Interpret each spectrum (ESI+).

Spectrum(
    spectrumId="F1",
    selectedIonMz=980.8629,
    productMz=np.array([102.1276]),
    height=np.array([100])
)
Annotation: Best ion formula, uncertain: C63H114NO6+. This scan alone may not settle the call. (p = 0.89). Retention 11.5 min. Collision energy 23.

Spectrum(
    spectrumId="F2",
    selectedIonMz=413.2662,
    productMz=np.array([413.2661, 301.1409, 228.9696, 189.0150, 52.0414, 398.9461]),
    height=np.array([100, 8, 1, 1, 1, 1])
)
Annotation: Tentatively Dioctyl Phthalate, CCCCCCCCOC(=O)c1ccccc1C(=O)OCCCCCCCC or a related isomer (C24H38O4, [M+Na]+). Likely class: Benzene and substituted derivatives. (p = 0.53). Retention 11.6 min. Collision energy 23.
Chance of each structure for C24H38O4 [M+Na]+: 0.49 Dioctyl Phthalate, CCCCCCCCOC(=O)c1ccccc1C(=O)OCCCCCCCC | 0.15 Diisooctyl phthalate, CC(C)CCCCCOC(=O)c1ccccc1C(=O)OCCCCCC(C)C | 0.07 CCCCCCCCOC(=O)c1ccccc1C(=O)OCC(C)CC(C)(C)C | 0.04 CCCCCCC(C)OC(=O)c1ccccc1C(=O)OC(C)CCCCCC | 0.25 something else
Fragment ions: 189.0150 = C8H6NaO4+ | 301.1409 = C16H22NaO4+ | 413.2661 = C24H38NaO4+ (precursor)

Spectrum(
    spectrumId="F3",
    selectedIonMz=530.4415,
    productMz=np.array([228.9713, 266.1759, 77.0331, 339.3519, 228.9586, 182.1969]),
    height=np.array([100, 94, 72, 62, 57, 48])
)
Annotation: Best ion formula, uncertain: C30H60NO6+. This scan alone may not settle the call. Some main peaks are unassigned, so the spectrum may be mixed. Retention 11.6 min. Collision energy 23.

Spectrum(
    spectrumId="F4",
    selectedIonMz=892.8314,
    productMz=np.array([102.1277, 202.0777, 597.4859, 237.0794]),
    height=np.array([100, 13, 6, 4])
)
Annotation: Best ion formula, uncertain: C56H110NO6+. Likely class: Glycerolipids. (p = 0.82). Retention 11.6 min. Collision energy 23.

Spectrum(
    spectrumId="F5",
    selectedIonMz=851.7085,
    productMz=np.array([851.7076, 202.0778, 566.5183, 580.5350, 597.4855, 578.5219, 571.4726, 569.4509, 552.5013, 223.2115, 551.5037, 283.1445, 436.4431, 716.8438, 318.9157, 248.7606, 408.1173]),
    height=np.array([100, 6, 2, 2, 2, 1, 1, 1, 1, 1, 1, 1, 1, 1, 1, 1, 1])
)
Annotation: The ion is C53H96NaO6+. This scan alone may not settle the call. Retention 11.6 min. Collision energy 23.

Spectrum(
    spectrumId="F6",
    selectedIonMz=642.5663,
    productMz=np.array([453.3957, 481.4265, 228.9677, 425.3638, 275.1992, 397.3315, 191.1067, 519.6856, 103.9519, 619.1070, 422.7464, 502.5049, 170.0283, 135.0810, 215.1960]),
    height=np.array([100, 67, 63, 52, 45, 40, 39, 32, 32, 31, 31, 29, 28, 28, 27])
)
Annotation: The ion is C38H76NO6+. Retention 11.6 min. Collision energy 23.

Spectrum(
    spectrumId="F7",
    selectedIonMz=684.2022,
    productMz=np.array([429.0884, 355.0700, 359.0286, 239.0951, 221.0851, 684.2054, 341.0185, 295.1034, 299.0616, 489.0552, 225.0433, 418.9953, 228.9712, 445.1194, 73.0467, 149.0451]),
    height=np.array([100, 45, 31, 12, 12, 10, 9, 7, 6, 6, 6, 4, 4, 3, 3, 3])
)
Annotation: Likely siloxane background ion. (p = 0.95). Retention 11.6 min. Collision energy 23.

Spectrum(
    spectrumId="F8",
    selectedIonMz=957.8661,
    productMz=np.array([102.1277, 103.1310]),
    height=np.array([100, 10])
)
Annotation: The ion is C61H114NO6+. Likely class: Glycerolipids. What was isolated is the M+1 isotope of that ion. (p = 0.94). Retention 11.6 min. Collision energy 23.

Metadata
Organism or sample type: Homo sapiens
Instrument: Thermo Orbitrap Exploris 240
Study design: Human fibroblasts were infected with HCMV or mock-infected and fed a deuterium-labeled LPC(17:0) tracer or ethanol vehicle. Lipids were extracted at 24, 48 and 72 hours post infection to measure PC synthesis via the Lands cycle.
Treatment: mock infection
Material: cultured fibroblast cells
Strain: HFF-hTERT fibroblasts
Time: 48 hours post infection
This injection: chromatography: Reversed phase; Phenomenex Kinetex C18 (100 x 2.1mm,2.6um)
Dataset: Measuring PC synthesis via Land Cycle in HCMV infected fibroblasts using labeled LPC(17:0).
